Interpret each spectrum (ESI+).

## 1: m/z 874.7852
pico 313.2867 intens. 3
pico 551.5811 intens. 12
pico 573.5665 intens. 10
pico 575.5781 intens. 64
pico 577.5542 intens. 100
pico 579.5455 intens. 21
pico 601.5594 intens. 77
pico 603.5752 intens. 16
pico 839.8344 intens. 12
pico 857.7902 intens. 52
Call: Main product ions: 601.5594 C40H73O3+, 577.5542 C38H73O3+, 575.5781 C39H75O2+. Likely formula C55H100O6 ([M+NH4]+, ion C55H104NO6+). Class: Glycerolipids. Observed at 28.0 min.

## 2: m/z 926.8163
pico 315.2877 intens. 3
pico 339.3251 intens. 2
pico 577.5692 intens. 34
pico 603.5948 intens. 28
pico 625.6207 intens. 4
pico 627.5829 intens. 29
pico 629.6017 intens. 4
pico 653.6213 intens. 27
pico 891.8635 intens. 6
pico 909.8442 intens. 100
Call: Fragment formulas: 653.6213 C45H81O2+, 577.5692 C42H73+. Tentative composition C59H108NO6+. Observed at 28.0 min.

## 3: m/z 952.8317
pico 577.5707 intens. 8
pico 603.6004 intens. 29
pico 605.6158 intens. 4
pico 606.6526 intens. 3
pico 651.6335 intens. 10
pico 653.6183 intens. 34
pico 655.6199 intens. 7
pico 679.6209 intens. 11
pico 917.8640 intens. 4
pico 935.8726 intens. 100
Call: Main product ions: 679.6209 C43H83O5+, 577.5707 C42H73+. Tentative composition C61H110NO6+. Some main peaks are unassigned, so the spectrum may be mixed. Observed at 28.0 min.

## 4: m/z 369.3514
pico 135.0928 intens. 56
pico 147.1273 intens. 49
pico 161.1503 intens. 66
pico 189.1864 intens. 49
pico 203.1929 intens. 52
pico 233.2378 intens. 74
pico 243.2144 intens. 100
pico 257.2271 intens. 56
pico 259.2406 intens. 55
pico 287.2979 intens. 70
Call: Tentative composition C27H45+. This scan alone may not settle the call. Some main peaks are unassigned, so the spectrum may be mixed. Observed at 28.1 min.

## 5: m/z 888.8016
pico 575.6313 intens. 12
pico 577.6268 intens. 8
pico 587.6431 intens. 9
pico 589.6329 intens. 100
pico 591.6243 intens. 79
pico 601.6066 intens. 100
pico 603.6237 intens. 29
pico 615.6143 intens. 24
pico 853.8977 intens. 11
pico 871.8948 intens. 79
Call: Tentative composition C56H106NO6+. Observed at 28.1 min.

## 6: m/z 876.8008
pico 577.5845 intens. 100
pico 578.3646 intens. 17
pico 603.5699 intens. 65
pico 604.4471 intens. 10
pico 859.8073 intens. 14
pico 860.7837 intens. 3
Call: Tentative composition C55H106NO6+. This scan alone may not settle the call. Observed at 28.1 min.

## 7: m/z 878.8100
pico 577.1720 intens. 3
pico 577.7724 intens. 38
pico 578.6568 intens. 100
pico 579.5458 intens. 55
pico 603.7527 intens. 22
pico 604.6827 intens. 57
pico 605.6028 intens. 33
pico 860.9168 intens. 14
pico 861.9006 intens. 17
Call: Tentative composition C55H106NO6+. What was isolated is the M+2 isotope of that ion. Observed at 28.1 min.

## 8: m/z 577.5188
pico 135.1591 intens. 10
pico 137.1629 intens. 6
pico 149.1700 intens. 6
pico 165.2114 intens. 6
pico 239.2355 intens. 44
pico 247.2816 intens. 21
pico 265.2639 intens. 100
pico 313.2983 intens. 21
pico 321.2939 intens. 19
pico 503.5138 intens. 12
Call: Ion formula C37H69O4+; adduct and structure open. This scan alone may not settle the call. Observed at 28.1 min.

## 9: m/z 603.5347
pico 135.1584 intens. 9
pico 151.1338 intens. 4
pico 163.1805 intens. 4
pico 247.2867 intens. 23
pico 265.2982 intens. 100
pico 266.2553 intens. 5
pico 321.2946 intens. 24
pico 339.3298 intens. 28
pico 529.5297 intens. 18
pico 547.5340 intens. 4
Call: Ion formula C39H71O4+; adduct and structure open. This scan alone may not settle the call. Observed at 28.1 min.

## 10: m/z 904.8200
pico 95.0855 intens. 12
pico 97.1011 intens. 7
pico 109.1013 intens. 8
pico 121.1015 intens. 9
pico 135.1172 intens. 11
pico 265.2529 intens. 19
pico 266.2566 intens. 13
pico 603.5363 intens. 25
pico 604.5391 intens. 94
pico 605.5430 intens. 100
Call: Tentative composition C57H108NO6+. What was isolated is the M+2 isotope of that ion. Observed at 28.2 min.

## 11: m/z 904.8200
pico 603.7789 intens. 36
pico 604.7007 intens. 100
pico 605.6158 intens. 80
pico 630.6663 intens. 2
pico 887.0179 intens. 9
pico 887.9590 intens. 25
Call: Tentative composition C57H108NO6+. What was isolated is the M+2 isotope of that ion. Observed at 28.2 min.

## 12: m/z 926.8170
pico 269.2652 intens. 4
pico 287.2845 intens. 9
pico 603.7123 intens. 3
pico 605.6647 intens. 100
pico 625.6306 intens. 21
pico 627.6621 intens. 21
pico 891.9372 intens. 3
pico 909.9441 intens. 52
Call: Ion formula C59H108NO6+; adduct and structure open. Observed at 28.2 min.

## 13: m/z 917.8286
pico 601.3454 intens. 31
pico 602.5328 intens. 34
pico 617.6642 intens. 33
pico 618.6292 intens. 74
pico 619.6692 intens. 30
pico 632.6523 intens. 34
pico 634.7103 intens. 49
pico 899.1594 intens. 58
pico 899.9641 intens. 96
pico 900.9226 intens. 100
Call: Tentative composition C57H109N2O6+. This scan alone may not settle the call. Observed at 28.2 min.

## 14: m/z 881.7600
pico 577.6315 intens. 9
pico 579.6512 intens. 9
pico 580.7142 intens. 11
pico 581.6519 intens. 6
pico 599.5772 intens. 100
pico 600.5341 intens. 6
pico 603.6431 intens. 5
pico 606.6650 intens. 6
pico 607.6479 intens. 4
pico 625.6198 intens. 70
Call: Likely formula C55H102O6 ([M+Na]+, ion C55H102NaO6+). Class: Glycerolipids. This scan alone may not settle the call. Observed at 28.2 min.

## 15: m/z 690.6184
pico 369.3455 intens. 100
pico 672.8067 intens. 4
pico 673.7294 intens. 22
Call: Tentative composition C47H80NO2+. Some main peaks are unassigned, so the spectrum may be mixed. Observed at 28.2 min.

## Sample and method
Mass spectrometer: LTQ Velos ETD
Preparation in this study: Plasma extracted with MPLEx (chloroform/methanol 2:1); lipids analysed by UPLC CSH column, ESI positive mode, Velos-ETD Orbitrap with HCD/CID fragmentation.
Method: LC-MS/MS lipidomics, positive mode
Run type: pooled QC
Project: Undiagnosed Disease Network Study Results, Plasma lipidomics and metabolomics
